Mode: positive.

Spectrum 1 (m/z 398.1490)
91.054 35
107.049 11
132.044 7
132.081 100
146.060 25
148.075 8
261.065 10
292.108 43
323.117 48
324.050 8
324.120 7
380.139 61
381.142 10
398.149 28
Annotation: Likely benzomalvin E, CN1C(=O)c2ccccc2-n2c(nc3ccccc3c2=O)C1C(O)c1ccccc1 (C24H19N3O3, [M+H]+). Likely class: Pyrimidodiazepines. Retention time: 4.5 min.
Peak assignments: 91.054 C7H7+ benzyl/tropylium; 107.049 C7H7O+; 132.044 C8H6NO+; 132.081 C9H10N+; 146.060 C9H8NO+; 148.075 C9H10NO+; 261.065 C16H9N2O2+; 292.108 C17H14N3O2+; 323.117 C22H15N2O+; 380.139 C24H18N3O2+; 398.149 C24H20N3O3+ precursor
Structure candidates for C24H19N3O3 [M+H]+, most likely first: benzomalvin E, CN1C(=O)c2ccccc2-n2c(nc3ccccc3c2=O)C1C(O)c1ccccc1 71%; none of these 29%

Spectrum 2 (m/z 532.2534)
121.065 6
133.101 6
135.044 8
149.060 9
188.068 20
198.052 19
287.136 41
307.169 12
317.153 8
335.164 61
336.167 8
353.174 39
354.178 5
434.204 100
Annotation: Small ions: 133.101 C10H13+, 121.065 C8H9O+. No confident formula. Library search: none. Retention time: 4.5 min.

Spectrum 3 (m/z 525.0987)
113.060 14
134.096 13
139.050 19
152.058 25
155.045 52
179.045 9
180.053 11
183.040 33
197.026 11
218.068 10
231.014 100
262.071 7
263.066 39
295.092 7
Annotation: Small ions: 155.045 C6H7N2O3+, 139.050 C6H7N2O2+, 134.096 C9H12N+, 113.060 C6H9O2+. Ranked ion formulas (unconfirmed): C22H25N2O9S2+, score 0.19. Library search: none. Retention time: 4.5 min.

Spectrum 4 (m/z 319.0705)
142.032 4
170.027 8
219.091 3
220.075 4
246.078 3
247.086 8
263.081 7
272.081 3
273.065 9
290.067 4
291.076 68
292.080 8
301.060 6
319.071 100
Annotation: Ion C18H11N2O4+, likely [M+H]+ of C18H10N2O4; structure open. Retention time: 4.5 min.
Peak assignments: 219.091 C15H11N2+; 220.075 C15H10NO+; 247.086 C16H11N2O+; 263.081 C16H11N2O2+; 273.065 C17H9N2O2+; 291.076 C17H11N2O3+; 319.071 C18H11N2O4+ precursor
Structure candidates for C18H10N2O4 [M+H]+, most likely first: Melanin, Cc1c(=O)c(=O)c2c3c[nH]c4c(C)c(=O)c(=O)c(c5c[nH]c1c52)c43 14%; none of these 86%

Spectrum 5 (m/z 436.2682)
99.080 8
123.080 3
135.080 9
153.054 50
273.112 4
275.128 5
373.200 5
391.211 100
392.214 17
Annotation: Losses from the precursor: C2H7N to 391.211. Ranked ion formulas (unconfirmed): C24H38NO6+, score 0.63. Under C24H38NO6+: assigned ions: 391.211 C22H31O6+, 373.200 C22H29O5+, 275.128 C16H19O4+, 153.054 C8H9O3+, 135.080 C9H11O+, 99.080 C6H11O+. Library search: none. Retention time: 4.5 min.

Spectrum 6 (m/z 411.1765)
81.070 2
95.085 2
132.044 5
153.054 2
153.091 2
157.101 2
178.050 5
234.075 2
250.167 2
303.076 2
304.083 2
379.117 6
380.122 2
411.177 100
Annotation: Composition C22H28NaO6+; not identified further. This scan alone may not settle the call. Retention time: 4.5 min.

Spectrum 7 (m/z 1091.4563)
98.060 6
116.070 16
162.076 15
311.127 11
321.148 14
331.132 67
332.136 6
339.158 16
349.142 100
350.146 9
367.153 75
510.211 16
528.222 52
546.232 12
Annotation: Small ions: 162.076 C6H12NO4+, 116.070 C5H10NO2+, 98.060 C5H8NO+. No confident formula. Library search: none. Retention time: 4.5 min.

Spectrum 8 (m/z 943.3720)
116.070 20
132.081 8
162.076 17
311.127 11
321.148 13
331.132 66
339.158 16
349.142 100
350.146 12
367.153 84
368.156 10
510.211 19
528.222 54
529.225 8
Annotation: Small ions: 162.076 C6H12NO4+, 132.081 C9H10N+, 116.070 C5H10NO2+. No confident formula. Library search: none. Retention time: 4.6 min.

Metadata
Study organism: Alternaria
Mass spectrometer: Q Exactive
Method: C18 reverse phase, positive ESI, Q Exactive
Extract: ethyl acetate
Time: 3 weeks
Material: fungal culture extract
Dataset: Chemical and Genetic Fungal Diversity
